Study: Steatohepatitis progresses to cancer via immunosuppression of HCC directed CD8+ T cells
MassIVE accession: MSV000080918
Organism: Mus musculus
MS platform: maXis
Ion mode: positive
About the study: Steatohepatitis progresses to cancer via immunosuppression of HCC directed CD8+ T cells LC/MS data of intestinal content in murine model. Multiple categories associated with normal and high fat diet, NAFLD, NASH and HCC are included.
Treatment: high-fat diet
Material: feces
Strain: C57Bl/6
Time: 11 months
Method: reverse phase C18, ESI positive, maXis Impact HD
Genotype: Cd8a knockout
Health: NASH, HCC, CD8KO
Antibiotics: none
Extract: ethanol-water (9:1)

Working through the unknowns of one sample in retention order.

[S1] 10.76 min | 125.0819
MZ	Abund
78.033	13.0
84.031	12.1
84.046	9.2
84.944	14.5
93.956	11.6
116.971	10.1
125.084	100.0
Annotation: Ion formula probably C5H9N4+. A better scan would help confirm this.

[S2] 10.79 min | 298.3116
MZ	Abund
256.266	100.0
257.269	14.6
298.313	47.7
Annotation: Ion C19H40NO+, likely [M+H]+ of C19H39NO; structure open. A better scan would help confirm this.

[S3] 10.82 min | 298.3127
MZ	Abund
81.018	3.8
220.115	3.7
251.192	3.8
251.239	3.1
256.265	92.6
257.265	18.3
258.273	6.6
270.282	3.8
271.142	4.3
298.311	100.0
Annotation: Ion C19H40NO+, likely [M+H]+ of C19H39NO; structure open. Likely class: Fatty Acyls. A better scan would help confirm this.
Chance of each structure for C19H39NO [M+H]+: Palmitoylisopropylamide, CCCCCCCCCCCCCCCC(=O)NC(C)C (30%); Hexadecanoic acid propylamide, CCCCCCCCCCCCCCCC(=O)NCCC (3%); something else (67%)

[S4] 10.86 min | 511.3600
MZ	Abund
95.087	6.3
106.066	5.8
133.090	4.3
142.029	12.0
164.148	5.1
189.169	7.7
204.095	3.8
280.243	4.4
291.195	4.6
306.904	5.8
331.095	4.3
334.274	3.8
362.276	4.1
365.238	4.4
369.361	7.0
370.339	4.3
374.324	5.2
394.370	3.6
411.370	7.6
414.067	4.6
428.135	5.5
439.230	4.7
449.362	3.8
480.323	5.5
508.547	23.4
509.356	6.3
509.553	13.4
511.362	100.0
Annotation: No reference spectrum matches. No confident formula. Losses from the precursor: C2H8NO4P to 370.339. By mass alone: 95.087 C7H11+.

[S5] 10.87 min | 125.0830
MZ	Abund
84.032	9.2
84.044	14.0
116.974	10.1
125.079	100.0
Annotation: Ion formula probably C5H9N4+. A better scan would help confirm this.

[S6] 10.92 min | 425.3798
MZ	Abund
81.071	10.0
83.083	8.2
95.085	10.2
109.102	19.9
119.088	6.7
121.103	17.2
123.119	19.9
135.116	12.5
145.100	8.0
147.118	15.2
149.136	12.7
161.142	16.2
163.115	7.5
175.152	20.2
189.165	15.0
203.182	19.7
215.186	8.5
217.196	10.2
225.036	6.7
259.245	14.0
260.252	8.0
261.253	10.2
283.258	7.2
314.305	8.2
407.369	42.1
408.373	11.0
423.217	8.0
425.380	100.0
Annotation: Ion formula probably C30H49O+.

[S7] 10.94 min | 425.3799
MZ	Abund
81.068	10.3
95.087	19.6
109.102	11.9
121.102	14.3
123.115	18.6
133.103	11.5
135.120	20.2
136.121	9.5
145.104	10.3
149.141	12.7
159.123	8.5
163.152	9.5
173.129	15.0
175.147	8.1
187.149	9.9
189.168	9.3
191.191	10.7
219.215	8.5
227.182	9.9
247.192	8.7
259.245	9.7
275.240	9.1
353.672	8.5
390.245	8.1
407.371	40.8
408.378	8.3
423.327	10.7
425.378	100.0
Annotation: Ion formula probably C30H49O+.

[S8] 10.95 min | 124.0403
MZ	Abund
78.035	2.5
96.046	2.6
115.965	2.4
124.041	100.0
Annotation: Ion formula probably C6H6NO2+. A better scan would help confirm this.
